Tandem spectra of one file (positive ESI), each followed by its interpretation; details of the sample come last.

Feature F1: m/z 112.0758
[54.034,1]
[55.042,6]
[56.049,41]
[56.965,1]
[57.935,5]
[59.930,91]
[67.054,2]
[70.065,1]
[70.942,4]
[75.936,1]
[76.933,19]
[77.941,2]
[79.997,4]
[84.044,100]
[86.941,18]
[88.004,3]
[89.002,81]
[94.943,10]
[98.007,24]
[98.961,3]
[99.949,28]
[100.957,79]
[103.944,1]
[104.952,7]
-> Ion formula C6H10NO+; adduct and structure open. Some main peaks are unassigned, so the spectrum may be mixed. RT 564 s.

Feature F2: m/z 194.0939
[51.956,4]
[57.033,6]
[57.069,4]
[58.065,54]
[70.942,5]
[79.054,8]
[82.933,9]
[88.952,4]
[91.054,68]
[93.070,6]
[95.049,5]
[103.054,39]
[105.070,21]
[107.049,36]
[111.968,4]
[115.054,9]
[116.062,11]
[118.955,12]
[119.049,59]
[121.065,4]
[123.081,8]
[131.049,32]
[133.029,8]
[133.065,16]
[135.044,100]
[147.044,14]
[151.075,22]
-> By mass alone: 151.075 C9H11O2+, 123.081 C8H11O+, 115.054 C9H7+, 107.049 C7H7O+, 105.070 C8H9+, 103.054 C8H7+, 95.049 C6H7O+, 93.070 C7H9+, 91.054 C7H7+, 79.054 C6H7+, 58.065 C3H8N+, 57.033 C3H5O+. No formula scored well. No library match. RT 566 s.

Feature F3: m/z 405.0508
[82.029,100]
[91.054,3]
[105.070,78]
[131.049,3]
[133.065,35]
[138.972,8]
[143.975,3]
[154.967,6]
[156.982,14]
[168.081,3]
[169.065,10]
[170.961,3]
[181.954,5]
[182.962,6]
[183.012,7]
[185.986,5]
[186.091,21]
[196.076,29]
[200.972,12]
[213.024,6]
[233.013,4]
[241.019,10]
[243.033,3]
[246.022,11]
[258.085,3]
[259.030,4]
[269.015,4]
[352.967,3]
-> By mass alone: 105.070 C8H9+, 82.029 C4H4NO+. Candidate ion formulas, none certain: C16H13N4O7S+ 0.20. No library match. RT 561 s.

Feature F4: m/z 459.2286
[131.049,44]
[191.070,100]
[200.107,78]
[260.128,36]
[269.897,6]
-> Best ion formula, uncertain: C28H31N2O4+. This scan alone may not settle the call. RT 541 s.
Annotated peaks: 260.128 = C15H18NO3+; 200.107 = C13H14NO+; 191.070 = C11H11O3+; 131.049 = C9H7O+
Structure candidates for C14H15NO2 [2M+H]+, most likely first: 12% COc1ccc(C=CC(=O)N2C=CCC2)cc1 (in silico); 5% 3-(4-methoxyphenyl)-N-methyl-N-prop-2-ynylprop-2-enamide, C#CCN(C)C(=O)C=Cc1ccc(OC)cc1; 83% none of these

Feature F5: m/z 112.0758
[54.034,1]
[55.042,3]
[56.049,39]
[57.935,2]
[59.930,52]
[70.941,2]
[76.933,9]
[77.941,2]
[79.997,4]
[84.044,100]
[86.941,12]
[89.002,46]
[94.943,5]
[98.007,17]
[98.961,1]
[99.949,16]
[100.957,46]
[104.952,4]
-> Ion formula C6H10NO+; adduct and structure open. Some main peaks are unassigned, so the spectrum may be mixed. RT 599 s.

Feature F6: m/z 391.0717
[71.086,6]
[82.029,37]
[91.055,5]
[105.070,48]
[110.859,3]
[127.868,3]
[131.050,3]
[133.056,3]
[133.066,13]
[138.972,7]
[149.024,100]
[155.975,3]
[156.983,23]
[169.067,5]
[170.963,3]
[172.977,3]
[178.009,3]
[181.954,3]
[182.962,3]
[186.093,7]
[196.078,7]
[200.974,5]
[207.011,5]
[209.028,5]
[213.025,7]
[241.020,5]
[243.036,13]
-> By mass alone: 105.070 C8H9+, 82.029 C4H4NO+, 71.086 C5H11+. No formula scored well. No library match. RT 561 s.

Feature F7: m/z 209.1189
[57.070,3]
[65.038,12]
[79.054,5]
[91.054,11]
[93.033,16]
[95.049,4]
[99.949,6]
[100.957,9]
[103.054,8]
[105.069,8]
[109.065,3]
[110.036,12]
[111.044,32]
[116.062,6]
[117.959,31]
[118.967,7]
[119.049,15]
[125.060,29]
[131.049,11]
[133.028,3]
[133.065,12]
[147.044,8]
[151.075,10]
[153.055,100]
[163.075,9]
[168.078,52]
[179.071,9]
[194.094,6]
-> By mass alone: 153.055 C8H9O3+, 125.060 C7H9O2+, 111.044 C6H7O2+, 103.054 C8H7+, 93.033 C6H5O+, 91.054 C7H7+, 79.054 C6H7+, 65.038 C5H5+. No formula scored well. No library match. RT 566 s.

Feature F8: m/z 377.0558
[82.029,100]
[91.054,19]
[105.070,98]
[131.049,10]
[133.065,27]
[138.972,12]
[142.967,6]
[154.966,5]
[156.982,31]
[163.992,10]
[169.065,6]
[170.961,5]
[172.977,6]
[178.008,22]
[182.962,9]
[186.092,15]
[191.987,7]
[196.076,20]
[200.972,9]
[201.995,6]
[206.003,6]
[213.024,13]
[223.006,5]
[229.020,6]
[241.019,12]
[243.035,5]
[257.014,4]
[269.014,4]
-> By mass alone: 105.070 C8H9+, 91.054 C7H7+, 82.029 C4H4NO+. Candidate ion formulas, none certain: C15H13N4O6S+ 0.28. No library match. RT 561 s.

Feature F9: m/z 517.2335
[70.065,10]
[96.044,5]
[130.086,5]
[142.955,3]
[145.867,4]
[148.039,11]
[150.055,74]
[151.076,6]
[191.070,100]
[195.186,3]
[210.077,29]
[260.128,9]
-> Best ion formula, uncertain: C30H33N2O6+. This scan alone may not settle the call. RT 575 s.
Annotated peaks: 260.128 = C15H18NO3+; 191.070 = C11H11O3+; 151.076 = C9H11O2+; 150.055 = C8H8NO2+; 148.039 = C8H6NO2+; 130.086 = C6H12NO2+; 96.044 = C5H6NO+; 70.065 = C4H8N+

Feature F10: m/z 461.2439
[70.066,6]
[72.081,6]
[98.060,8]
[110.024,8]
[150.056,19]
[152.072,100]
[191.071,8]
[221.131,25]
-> By mass alone: 110.024 C5H4NO2+, 98.060 C5H8NO+, 72.081 C4H10N+, 70.066 C4H8N+. No formula scored well. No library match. RT 555 s.

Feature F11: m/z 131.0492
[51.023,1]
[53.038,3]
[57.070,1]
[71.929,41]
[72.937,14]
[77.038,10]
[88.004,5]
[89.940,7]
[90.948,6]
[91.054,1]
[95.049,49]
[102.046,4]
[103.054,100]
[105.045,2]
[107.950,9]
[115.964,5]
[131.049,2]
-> Ion formula C9H7O+; adduct and structure open. RT 563 s.

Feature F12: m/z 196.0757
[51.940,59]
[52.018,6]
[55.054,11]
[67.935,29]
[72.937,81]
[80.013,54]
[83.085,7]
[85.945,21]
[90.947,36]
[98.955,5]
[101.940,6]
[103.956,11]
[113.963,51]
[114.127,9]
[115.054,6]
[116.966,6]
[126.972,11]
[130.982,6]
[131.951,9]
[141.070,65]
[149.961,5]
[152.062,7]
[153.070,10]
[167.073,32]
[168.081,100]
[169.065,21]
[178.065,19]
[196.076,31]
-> Best ion formula, uncertain: C13H10NO+. RT 561 s.

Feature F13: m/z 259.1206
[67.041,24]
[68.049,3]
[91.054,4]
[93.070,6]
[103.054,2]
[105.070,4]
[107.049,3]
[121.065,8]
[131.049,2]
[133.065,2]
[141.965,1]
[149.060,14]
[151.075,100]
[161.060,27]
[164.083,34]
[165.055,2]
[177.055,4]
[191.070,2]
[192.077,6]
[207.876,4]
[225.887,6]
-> By mass alone: 151.075 C9H11O2+, 121.065 C8H9O+, 93.070 C7H9+. No formula scored well. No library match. RT 558 s.

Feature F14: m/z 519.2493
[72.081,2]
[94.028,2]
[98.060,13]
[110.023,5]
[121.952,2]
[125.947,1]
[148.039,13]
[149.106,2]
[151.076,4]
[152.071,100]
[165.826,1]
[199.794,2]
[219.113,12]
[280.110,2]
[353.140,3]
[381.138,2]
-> By mass alone: 152.071 C8H10NO2+, 98.060 C5H8NO+. No formula scored well. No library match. RT 608 s.

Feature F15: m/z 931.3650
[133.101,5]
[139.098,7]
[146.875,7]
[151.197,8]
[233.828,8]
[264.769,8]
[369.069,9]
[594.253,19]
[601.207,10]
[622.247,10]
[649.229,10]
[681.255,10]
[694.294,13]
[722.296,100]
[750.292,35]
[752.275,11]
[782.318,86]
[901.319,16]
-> By mass alone: 139.098 C6H11N4+, 133.101 C10H13+. No formula scored well. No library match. RT 556 s.

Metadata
Sample origin: Piper
MS platform: Orbitrap ID-X
Study design: Twenty-seven Piper species were profiled by untargeted LC-HRMS to survey their chemistry, especially alkaloids. Leaf extracts were analysed in data-dependent acquisition mode. Each run is a different species.
Preparation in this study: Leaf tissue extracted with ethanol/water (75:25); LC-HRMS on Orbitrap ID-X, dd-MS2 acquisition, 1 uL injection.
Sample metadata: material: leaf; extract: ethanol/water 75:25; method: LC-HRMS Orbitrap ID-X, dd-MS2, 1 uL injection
Data set: Piper Plants LC-HRMS Screening
Keywords: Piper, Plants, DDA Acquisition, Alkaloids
